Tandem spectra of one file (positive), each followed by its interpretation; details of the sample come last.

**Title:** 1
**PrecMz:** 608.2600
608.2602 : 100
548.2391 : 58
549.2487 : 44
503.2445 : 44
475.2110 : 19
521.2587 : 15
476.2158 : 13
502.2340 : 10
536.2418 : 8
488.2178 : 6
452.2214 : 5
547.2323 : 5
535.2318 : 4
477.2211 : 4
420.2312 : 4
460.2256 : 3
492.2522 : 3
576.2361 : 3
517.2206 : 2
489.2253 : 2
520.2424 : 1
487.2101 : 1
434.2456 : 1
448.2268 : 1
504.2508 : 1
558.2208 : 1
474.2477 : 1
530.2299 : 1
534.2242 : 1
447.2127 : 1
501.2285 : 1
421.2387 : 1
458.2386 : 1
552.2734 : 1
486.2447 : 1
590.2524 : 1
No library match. Formula candidates: C32H38N3O9+, score 0.31. Precursor loses C2H4O2 to 548.2391. RT = 11.1 min

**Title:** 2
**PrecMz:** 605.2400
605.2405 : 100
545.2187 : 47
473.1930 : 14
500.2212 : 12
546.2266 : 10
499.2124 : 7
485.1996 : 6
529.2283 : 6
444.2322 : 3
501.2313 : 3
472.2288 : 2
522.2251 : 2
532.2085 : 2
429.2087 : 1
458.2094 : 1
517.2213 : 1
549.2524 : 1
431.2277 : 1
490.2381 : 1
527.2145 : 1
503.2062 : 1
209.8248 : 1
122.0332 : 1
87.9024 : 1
Likely formula C35H32N4O6 ([M+H]+, ion C35H33N4O6+). Class: Tetrapyrroles and derivatives. This scan alone may not settle the call. Confidence 0.80. RT = 11.2 min.
Candidates for C35H32N4O6 [M+H]+, with the chance of each: C=Cc1c(C)c2cc3nc(c4c5[nH]c(cc6nc(cc1[nH]2)C(C)=C6CC)c(C)c5C(=O)C4(O)C(=O)OC)C(C=CC(=O)O)=C3C 44% | not listed 56%
Peaks: 444.2322: C32H30NO+ | 485.1996: C33H27NO3+• | 545.2187: C33H29N4O4+ | 605.2405: C35H33N4O6+ precursor

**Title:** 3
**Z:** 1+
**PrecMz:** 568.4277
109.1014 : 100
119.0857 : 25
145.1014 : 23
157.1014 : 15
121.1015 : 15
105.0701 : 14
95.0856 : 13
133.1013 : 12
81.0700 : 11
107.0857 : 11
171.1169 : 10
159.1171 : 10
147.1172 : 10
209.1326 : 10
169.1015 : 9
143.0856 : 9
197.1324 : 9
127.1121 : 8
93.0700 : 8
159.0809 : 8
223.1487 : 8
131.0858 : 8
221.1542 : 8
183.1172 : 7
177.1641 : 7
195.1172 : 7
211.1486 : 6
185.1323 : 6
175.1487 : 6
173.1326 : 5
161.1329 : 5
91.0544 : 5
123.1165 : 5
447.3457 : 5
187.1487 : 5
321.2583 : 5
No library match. Formula candidates: C36H59NO2P+, score 0.17. Small ions: 173.1326 C13H17+, 171.1169 C13H15+, 169.1015 C13H13+, 161.1329 C12H17+, 159.1171 C12H15+, 157.1014 C12H13+, 147.1172 C11H15+, 145.1014 C11H13+, 143.0856 C11H11+, 133.1013 C10H13+, 131.0858 C10H11+, 127.1121 C8H15O+, 121.1015 C9H13+, 119.0857 C9H11+, 109.1014 C8H13+, 107.0857 C8H11+, 105.0701 C8H9+, 95.0856 C7H11+, 93.0700 C7H9+, 91.0544 C7H7+, 81.0700 C6H9+. RT = 11.2 min

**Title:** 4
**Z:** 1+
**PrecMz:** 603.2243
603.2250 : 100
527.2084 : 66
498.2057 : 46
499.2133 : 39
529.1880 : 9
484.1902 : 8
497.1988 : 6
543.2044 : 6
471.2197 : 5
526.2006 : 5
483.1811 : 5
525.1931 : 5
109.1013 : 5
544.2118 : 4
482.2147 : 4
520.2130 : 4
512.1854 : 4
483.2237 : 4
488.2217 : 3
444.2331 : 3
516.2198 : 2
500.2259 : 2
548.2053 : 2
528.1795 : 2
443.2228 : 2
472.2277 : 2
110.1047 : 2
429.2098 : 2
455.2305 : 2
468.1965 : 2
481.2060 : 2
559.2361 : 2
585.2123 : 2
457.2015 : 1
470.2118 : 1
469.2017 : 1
Tentative composition C35H31N4O6+. Confidence 0.57. RT = 11.2 min.
Candidates for C35H30N4O6 [M+H]+, with the chance of each: C=CC1=C(C)C2=NC1=CC1=C(C)C3=C(O)C(O)(C(=O)OC)C(=C4N=C(C=c5[nH]c(c(C=C)c5C)=C2)C(C)=C4C=CC(=O)O)C3=N1 46% | not listed 54%
Peaks: 109.1013: C8H13+ | 484.1902: C33H26NO3+ | 488.2217: C33H30NO3+ | 498.2057: C34H28NO3+ | 512.1854: C34H26NO4+ | 520.2130: C33H30NO5+ | 525.1931: C33H25N4O3+ | 527.2084: C33H27N4O3+ | 529.1880: C32H25N4O4+ | 603.2250: C35H31N4O6+ precursor

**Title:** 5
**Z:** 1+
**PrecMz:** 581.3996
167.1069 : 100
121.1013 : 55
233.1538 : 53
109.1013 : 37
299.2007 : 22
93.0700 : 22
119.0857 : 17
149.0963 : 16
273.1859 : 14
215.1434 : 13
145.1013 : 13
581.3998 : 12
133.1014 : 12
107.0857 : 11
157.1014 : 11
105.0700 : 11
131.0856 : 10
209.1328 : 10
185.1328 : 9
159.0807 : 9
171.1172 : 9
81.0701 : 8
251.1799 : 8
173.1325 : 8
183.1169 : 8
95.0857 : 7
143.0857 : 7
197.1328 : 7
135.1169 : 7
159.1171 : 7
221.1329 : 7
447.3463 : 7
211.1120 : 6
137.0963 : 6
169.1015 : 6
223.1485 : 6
Tentative composition C40H53O3+. Confidence 0.68. RT = 11.2 min.
Peaks: 81.0701: C6H9+ | 93.0700: C7H9+ | 95.0857: C7H11+ | 105.0700: C8H9+ | 107.0857: C8H11+ | 109.1013: C8H13+ | 119.0857: C9H11+ | 121.1013: C9H13+ | 131.0856: C10H11+ | 133.1014: C10H13+ | 135.1169: C10H15+ | 137.0963: C9H13O+ | 143.0857: C11H11+ | 145.1013: C11H13+ | 149.0963: C10H13O+ | 157.1014: C12H13+ | 159.0807: C11H11O+ | 159.1171: C12H15+ | 167.1069: C10H15O2+ | 169.1015: C13H13+ | 171.1172: C13H15+ | 173.1325: C13H17+ | 183.1169: C14H15+ | 185.1328: C14H17+ | 197.1328: C15H17+ | 209.1328: C16H17+ | 211.1120: C15H15O+ | 215.1434: C15H19O+ | 221.1329: C17H17+ | 223.1485: C17H19+ | 233.1538: C15H21O2+ | 251.1799: C19H23+ | 273.1859: C18H25O2+ | 299.2007: C20H27O2+ | 581.3998: C40H53O3+ precursor

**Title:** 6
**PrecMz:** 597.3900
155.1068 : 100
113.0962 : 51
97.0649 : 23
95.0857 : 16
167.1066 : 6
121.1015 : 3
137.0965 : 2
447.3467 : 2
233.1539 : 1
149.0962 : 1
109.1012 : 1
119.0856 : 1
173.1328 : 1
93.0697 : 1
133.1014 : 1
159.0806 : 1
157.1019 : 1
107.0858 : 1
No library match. No confident formula. Small ions: 155.1068 C9H15O2+, 113.0962 C7H13O+, 97.0649 C6H9O+, 95.0857 C7H11+. RT = 11.2 min

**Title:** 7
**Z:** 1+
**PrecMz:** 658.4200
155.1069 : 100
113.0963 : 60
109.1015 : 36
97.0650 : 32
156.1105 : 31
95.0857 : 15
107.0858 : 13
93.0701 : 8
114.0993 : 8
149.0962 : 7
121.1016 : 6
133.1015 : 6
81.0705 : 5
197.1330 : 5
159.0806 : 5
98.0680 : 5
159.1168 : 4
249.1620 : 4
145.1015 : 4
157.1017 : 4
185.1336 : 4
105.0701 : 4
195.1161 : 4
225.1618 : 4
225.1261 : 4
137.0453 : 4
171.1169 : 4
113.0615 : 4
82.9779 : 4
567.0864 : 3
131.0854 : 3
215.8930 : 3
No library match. No confident formula. Small ions: 155.1069 C9H15O2+, 149.0962 C10H13O+, 133.1015 C10H13+, 121.1016 C9H13+, 113.0963 C7H13O+, 109.1015 C8H13+, 107.0858 C8H11+, 97.0650 C6H9O+, 95.0857 C7H11+, 93.0701 C7H9+. RT = 11.3 min

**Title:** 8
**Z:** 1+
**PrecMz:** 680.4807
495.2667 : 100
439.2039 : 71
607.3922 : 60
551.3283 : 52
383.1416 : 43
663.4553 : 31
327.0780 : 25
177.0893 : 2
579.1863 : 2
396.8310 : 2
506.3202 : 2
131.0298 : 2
Likely Tris(2,4-di-tert-butylphenyl)phosphate, CC(C)(C)c1ccc(OP(=O)(Oc2ccc(C(C)(C)C)cc2C(C)(C)C)Oc2ccc(C(C)(C)C)cc2C(C)(C)C)c(C(C)(C)C)c1 (C42H63O4P, [M+NH4]+). Class: Organic phosphoric acids and derivatives. Confidence 0.84. RT = 11.3 min.
Candidates for C42H63O4P [M+NH4]+, with the chance of each: Tris(2,4-di-tert-butylphenyl)phosphate, CC(C)(C)c1ccc(OP(=O)(Oc2ccc(C(C)(C)C)cc2C(C)(C)C)Oc2ccc(C(C)(C)C)cc2C(C)(C)C)c(C(C)(C)C)c1 84% | not listed 16%
Peaks: 327.0780: C18H16O4P+ | 383.1416: C22H24O4P+ | 439.2039: C26H32O4P+ | 495.2667: C30H40O4P+ | 551.3283: C34H48O4P+ | 607.3922: C38H56O4P+ | 663.4553: C42H64O4P+

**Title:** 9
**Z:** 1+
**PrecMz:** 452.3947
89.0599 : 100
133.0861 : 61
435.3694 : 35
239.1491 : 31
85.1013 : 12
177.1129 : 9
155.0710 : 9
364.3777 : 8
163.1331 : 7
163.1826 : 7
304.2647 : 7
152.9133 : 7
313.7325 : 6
Likely CCCCCCCCCCCCCCOCCOCCOCCOCCOCCO or a close isomer (C24H50O6, [M+NH4]+). Class: Organooxygen compounds. Confidence 0.72. RT = 11.4 min.
Candidates for C24H50O6 [M+NH4]+, with the chance of each: CCCCCCCCCCCCCCOCCOCCOCCOCCOCCO 72% | not listed 28%
Peaks: 85.1013: C6H13+ | 155.0710: C8H11O3+ | 163.1331: C8H19O3+ | 239.1491: C10H23O6+ | 435.3694: C24H51O6+

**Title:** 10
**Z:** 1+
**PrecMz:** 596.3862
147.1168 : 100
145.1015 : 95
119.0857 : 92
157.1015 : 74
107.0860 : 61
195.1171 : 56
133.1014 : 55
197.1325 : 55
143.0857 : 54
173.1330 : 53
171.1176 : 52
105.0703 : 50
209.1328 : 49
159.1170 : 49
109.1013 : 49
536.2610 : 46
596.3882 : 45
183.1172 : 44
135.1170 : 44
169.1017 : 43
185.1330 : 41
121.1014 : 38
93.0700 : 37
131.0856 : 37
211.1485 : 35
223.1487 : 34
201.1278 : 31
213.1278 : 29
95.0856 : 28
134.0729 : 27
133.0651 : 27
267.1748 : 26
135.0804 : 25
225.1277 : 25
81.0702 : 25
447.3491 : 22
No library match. No confident formula. Small ions: 173.1330 C13H17+, 169.1017 C13H13+, 159.1170 C12H15+, 157.1015 C12H13+, 147.1168 C11H15+, 145.1015 C11H13+, 143.0857 C11H11+, 135.1170 C10H15+, 135.0804 C9H11O+, 133.1014 C10H13+, 131.0856 C10H11+, 121.1014 C9H13+, 119.0857 C9H11+, 109.1013 C8H13+, 107.0860 C8H11+, 105.0703 C8H9+, 95.0856 C7H11+, 93.0700 C7H9+, 81.0702 C6H9+. RT = 11.4 min

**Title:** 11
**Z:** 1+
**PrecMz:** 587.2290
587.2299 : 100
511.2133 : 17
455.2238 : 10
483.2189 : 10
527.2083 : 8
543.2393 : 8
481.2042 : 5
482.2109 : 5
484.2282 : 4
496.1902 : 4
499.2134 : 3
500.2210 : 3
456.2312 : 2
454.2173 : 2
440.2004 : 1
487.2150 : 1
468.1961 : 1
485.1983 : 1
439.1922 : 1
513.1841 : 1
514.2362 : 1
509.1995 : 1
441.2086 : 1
Likely formula C35H30N4O5 ([M+H]+, ion C35H31N4O5+). Class: Tetrapyrroles and derivatives. Confidence 0.74. RT = 11.4 min.
Candidates for C35H30N4O5 [M+H]+, with the chance of each: C=CC1=C(C)c2cc3[nH]c(c(C=CC(=O)O)c3C)c3c4nc(cc5[nH]c(cc1n2)c(C)c5C=C)C(C)=C4C(=O)C3C(=O)OC 30% | not listed 70%
Peaks: 440.2004: C32H26NO+ | 454.2173: C33H28NO+ | 455.2238: C31H27N4+ | 468.1961: C33H26NO2+ | 482.2109: C34H28NO2+ | 483.2189: C32H27N4O+ | 484.2282: C34H30NO2+ | 485.1983: C31H25N4O2+ | 496.1902: C34H26NO3+ | 499.2134: C32H27N4O2+ | 511.2133: C33H27N4O2+ | 527.2083: C33H27N4O3+ | 543.2393: C34H31N4O3+ | 587.2299: C35H31N4O5+ precursor

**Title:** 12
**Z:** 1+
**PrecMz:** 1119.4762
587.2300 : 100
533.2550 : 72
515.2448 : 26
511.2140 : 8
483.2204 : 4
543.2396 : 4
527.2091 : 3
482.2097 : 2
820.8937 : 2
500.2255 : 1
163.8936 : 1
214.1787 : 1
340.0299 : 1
Ion formula C66H64N8NaO8+; adduct and structure open. Another ion of the same compound would help confirm this. Some main peaks are unassigned, so the spectrum may be mixed. RT = 11.4 min

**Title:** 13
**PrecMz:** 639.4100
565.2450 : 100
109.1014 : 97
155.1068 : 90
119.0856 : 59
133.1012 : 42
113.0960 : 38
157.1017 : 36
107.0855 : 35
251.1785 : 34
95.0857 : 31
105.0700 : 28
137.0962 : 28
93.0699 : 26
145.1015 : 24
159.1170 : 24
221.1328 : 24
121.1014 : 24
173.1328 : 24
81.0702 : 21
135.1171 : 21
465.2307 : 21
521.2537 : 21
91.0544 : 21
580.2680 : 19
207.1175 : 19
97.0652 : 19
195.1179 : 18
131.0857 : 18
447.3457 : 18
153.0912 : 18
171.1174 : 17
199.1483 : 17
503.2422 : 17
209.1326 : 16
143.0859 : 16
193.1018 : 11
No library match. No confident formula. Small ions: 173.1328 C13H17+, 171.1174 C13H15+, 159.1170 C12H15+, 157.1017 C12H13+, 155.1068 C9H15O2+, 153.0912 C9H13O2+, 145.1015 C11H13+, 143.0859 C11H11+, 137.0962 C9H13O+, 135.1171 C10H15+, 133.1012 C10H13+, 131.0857 C10H11+, 121.1014 C9H13+, 119.0856 C9H11+, 113.0960 C7H13O+, 109.1014 C8H13+, 107.0855 C8H11+, 105.0700 C8H9+, 97.0652 C6H9O+, 95.0857 C7H11+, 93.0699 C7H9+, 91.0544 C7H7+, 81.0702 C6H9+. Possible markers: 91.0544 (benzyl or tropylium). RT = 11.5 min

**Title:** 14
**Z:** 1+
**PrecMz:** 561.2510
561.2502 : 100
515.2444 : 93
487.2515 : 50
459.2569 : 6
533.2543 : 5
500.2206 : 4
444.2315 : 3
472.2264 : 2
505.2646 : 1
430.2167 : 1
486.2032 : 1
Tentative composition C34H33N4O4+. Confidence 0.66. RT = 11.5 min.
Peaks: 515.2444: C33H31N4O2+ | 533.2543: C33H33N4O3+ | 561.2502: C34H33N4O4+ precursor

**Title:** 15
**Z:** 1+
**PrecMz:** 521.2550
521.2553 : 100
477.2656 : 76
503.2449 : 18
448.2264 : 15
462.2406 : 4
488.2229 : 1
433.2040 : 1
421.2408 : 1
Likely formula C32H32N4O3 ([M+H]+, ion C32H33N4O3+). Confidence 0.72. RT = 11.5 min.
Peaks: 477.2656: C31H33N4O+ | 503.2449: C32H31N4O2+ | 521.2553: C32H33N4O3+ precursor

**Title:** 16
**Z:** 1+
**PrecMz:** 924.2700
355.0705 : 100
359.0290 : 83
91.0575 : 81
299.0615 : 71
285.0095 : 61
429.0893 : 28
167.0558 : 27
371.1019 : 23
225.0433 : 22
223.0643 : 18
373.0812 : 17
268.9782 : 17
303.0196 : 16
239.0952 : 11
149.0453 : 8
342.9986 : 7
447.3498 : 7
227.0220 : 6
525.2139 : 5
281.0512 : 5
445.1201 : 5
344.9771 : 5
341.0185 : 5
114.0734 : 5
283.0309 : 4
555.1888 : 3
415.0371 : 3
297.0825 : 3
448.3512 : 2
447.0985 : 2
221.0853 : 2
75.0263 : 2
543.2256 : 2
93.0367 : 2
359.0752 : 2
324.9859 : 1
Reads as siloxane background ion. Confidence 0.95. RT = 11.5 min

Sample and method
Source given for the study: environmental samples
Acquired on: Q Exactive
Sample: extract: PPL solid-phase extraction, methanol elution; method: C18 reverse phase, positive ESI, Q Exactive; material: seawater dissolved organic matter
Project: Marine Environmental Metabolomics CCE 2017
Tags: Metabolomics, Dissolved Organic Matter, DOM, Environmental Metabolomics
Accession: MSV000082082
